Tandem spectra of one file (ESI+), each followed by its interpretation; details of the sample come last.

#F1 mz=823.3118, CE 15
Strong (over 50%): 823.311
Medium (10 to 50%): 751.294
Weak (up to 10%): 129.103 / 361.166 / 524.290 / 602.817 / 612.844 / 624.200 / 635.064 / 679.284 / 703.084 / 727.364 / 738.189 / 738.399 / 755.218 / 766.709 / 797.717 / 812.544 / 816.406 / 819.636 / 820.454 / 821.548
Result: No confident match or formula. The spectrum may be mixed. Retention time: 673 s.

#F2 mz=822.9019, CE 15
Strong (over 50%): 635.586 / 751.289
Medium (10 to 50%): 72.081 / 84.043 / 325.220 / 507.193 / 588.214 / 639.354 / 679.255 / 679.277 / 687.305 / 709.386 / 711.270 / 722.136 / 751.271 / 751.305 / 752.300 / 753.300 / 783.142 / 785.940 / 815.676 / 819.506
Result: Low-mass fragments fit 72.081 C4H10N+. The spectrum may be mixed. Retention time: 672 s.

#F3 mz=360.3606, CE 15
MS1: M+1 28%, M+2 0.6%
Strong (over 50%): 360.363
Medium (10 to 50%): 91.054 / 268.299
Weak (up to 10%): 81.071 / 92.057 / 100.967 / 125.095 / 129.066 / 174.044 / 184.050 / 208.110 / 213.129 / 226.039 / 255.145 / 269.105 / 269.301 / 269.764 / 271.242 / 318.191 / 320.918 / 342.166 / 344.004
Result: [M]+ of C25H46N; a weak lead is Cetalkonium, CCCCCCCCCCCCCCCC[N+](C)(C)Cc1ccccc1 or something close to it. A better scan would help confirm this. (p = 0.58). Retention time: 672 s.
Peak formulas, by exact mass: 91.054 C7H7+; 268.299 C18H38N+ (loss of C7H8); 360.363 C25H46N+ precursor
Chance of each structure for C25H46N [M]+: Cetalkonium, CCCCCCCCCCCCCCCC[N+](C)(C)Cc1ccccc1 0.58; not listed 0.42

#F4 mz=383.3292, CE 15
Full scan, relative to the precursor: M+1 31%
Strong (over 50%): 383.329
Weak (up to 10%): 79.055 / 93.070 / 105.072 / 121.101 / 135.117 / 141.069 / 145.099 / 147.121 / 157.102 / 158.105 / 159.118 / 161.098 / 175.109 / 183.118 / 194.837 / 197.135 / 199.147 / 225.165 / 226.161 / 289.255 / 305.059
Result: Ion formula probably C27H43O+. Retention time: 671 s.

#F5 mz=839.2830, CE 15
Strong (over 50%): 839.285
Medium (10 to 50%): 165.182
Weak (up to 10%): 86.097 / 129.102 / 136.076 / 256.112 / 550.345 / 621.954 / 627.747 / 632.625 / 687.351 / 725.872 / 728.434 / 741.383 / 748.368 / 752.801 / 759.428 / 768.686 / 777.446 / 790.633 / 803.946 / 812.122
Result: Low-mass fragments fit 86.097 C5H12N+. Often a marker: 86.097 (leucine or isoleucine immonium); isomers are possible. The spectrum may be mixed. Retention time: 668 s.

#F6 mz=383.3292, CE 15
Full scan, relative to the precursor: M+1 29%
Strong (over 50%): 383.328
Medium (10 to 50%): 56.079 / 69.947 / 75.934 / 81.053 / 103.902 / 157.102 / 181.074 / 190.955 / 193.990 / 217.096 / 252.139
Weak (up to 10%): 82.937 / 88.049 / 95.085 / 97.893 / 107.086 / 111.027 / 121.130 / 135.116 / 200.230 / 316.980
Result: Ion formula probably C27H43O+. A better scan would help confirm this. Some main peaks are unassigned, so the spectrum may be mixed. Retention time: 668 s.

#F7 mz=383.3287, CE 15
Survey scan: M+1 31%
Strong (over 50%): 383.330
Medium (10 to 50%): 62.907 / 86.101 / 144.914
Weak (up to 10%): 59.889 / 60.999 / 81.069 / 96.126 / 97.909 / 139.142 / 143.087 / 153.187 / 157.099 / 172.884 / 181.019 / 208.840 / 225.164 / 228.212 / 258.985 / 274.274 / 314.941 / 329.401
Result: Ion formula probably C27H43O+. A better scan would help confirm this. Retention time: 673 s.

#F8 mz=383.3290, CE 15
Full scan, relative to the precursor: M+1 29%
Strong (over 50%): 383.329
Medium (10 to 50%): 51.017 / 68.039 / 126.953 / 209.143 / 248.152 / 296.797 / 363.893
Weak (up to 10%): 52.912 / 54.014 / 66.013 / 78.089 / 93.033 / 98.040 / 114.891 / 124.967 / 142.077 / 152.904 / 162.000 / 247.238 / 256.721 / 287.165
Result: Ion formula probably C27H43O+. A better scan would help confirm this. Some main peaks are unassigned, so the spectrum may be mixed. Retention time: 666 s.

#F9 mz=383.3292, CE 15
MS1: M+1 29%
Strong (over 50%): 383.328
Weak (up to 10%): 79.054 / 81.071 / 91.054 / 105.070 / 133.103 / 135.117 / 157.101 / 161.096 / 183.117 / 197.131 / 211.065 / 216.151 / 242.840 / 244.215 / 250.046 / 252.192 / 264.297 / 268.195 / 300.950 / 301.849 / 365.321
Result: Ion formula probably C27H43O+. (p = 0.85). Retention time: 669 s.
Peak formulas, by exact mass: 79.054 C6H7+; 81.071 C6H9+; 91.054 C7H7+; 105.070 C8H9+; 135.117 C10H15+; 157.101 C12H13+; 161.096 C11H13O+; 183.117 C14H15+; 197.131 C15H17+ (loss of C12H26O); 365.321 C27H41+ (loss of H2O); 383.328 C27H43O+ precursor
Chance of each structure: alfacalcidol, C=C1C(=CC=C2CCCC3(C)C2CCC3C(C)CCCC(C)C)CC(O)CC1O as [M+H-H2O]+ 0.09; 7alpha,25-dihydroxycholesterol, CC(CCCC(C)(C)O)C1CCC2C3C(O)C=C4CC(O)CCC4(C)C3CCC12C as [M+H-2H2O]+ 0.05; CC(C=O)CCCC(C)C1CCC2C3C=CC4=CCCCC4(C)C3CCC12C as [M+H]+ 0.05; not listed 0.81

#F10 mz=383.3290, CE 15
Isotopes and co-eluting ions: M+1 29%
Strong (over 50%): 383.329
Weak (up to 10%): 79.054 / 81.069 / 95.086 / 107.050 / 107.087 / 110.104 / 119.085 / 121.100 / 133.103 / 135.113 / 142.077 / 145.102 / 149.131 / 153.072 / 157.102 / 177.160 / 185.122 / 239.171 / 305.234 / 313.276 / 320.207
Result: Ion formula probably C27H43O+. (p = 0.81). Retention time: 667 s.
Peak formulas, by exact mass: 79.054 C6H7+; 81.069 C6H9+; 95.086 C7H11+; 107.050 C7H7O+; 107.087 C8H11+; 119.085 C9H11+; 121.100 C9H13+; 145.102 C11H13+; 149.131 C11H17+; 157.102 C12H13+; 383.329 C27H43O+ precursor

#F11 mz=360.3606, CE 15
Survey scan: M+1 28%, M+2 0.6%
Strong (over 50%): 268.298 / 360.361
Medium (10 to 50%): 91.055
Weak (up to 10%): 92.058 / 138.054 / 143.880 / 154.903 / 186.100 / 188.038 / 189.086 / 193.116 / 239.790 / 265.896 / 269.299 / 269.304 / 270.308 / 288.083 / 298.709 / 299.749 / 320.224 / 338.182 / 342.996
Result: [M]+ of C25H46N; a weak lead is Cetalkonium, CCCCCCCCCCCCCCCC[N+](C)(C)Cc1ccccc1 or something close to it. A better scan would help confirm this. (p = 0.58). Retention time: 671 s.
Peak formulas, by exact mass: 91.055 C7H7+; 268.298 C18H38N+ (loss of C7H8); 360.361 C25H46N+ precursor
Chance of each structure for C25H46N [M]+: Cetalkonium, CCCCCCCCCCCCCCCC[N+](C)(C)Cc1ccccc1 0.58; not listed 0.42

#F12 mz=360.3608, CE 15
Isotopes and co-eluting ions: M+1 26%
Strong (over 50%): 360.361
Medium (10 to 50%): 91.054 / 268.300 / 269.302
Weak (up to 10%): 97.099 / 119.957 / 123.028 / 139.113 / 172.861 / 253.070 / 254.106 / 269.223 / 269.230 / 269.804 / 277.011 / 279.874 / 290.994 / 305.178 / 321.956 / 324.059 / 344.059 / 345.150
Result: Likely Cetalkonium, CCCCCCCCCCCCCCCC[N+](C)(C)Cc1ccccc1 or a close isomer (C25H46N, [M]+). A better scan would help confirm this. (p = 0.81). Retention time: 674 s.
Peak formulas, by exact mass: 91.054 C7H7+; 268.300 C18H38N+ (loss of C7H8); 360.361 C25H46N+ precursor
Chance of each structure for C25H46N [M]+: Cetalkonium, CCCCCCCCCCCCCCCC[N+](C)(C)Cc1ccccc1 0.81; not listed 0.19

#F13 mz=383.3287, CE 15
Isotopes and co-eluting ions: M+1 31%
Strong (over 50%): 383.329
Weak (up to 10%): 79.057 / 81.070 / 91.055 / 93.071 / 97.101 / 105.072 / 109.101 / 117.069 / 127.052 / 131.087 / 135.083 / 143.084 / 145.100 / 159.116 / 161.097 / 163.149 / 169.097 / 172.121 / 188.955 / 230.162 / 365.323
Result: Ion formula probably C27H43O+. Retention time: 673 s.

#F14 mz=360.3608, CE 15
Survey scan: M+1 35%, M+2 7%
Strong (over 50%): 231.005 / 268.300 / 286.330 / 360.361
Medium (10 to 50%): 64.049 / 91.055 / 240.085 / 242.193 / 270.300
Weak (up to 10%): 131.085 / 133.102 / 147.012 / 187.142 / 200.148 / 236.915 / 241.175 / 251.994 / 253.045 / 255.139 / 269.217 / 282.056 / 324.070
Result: [M]+ of C25H46N; a weak lead is Cetalkonium, CCCCCCCCCCCCCCCC[N+](C)(C)Cc1ccccc1 or something close to it. Some main peaks are unassigned, so the spectrum may be mixed. Retention time: 667 s.

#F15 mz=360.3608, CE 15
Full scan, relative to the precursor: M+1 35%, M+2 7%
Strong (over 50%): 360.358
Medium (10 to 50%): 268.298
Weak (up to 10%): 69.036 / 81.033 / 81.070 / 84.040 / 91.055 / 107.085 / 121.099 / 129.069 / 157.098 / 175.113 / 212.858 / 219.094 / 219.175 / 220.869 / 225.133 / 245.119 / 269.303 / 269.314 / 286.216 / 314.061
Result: [M]+ of C25H46N; a weak lead is Cetalkonium, CCCCCCCCCCCCCCCC[N+](C)(C)Cc1ccccc1 or something close to it. (p = 0.62). Retention time: 668 s.
Peak formulas, by exact mass: 81.070 C6H9+; 91.055 C7H7+; 107.085 C8H11+; 121.099 C9H13+; 268.298 C18H38N+ (loss of C7H8); 360.358 C25H46N+ precursor
Chance of each structure: Cetalkonium, CCCCCCCCCCCCCCCC[N+](C)(C)Cc1ccccc1 as [M]+ 0.62; CC(C)CCCC(C)C1CCC2C3CCC4NCCC4(C)C3CCC12C as [M+H]+ 0.04; not listed 0.34

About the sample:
MS platform: Waters SYNAPT G2-S
